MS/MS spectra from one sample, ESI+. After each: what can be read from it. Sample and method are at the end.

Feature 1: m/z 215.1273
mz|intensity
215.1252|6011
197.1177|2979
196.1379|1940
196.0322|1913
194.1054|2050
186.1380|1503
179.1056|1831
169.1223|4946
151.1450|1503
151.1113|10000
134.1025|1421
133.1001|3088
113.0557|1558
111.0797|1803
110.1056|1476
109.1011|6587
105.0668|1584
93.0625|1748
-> Losses from the precursor: 2 H2O to 179.1056, CH2O2 + H2O to 151.1113. Ranked ion formulas (unconfirmed): C11H19O4+ 0.89. Top candidate: [M+H]+ of C11H18O4. If C11H19O4+: fragment formulas: 179.1056 C11H15O2+, 169.1223 C10H17O2+, 151.1113 C10H15O+, 133.1001 C10H13+, 111.0797 C7H11O+, 109.1011 C8H13+. Eluted at 231 s.

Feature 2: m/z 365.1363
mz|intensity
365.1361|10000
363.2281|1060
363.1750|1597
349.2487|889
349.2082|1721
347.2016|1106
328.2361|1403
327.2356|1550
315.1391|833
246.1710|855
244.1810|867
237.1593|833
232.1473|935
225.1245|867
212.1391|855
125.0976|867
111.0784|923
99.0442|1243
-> Tentative composition C20H22NaO5+. This scan alone may not settle the call. Eluted at 232 s.

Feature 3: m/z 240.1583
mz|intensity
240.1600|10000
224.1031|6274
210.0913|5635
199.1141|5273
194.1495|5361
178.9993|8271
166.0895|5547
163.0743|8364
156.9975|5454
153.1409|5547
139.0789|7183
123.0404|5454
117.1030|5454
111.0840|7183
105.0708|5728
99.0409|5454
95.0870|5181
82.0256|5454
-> Tentative composition C13H22NO3+. This scan alone may not settle the call. Some main peaks are unassigned, so the spectrum may be mixed. Eluted at 233 s.

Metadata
Organism or sample type: Homo sapiens
MS platform: maXis
Preparation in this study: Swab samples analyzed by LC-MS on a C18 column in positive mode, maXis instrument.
Material: skin swab, ear
Method: C18 column, positive mode, maXis
Data set: Surferbiome London
Keywords: surferbiome, american gut
Repository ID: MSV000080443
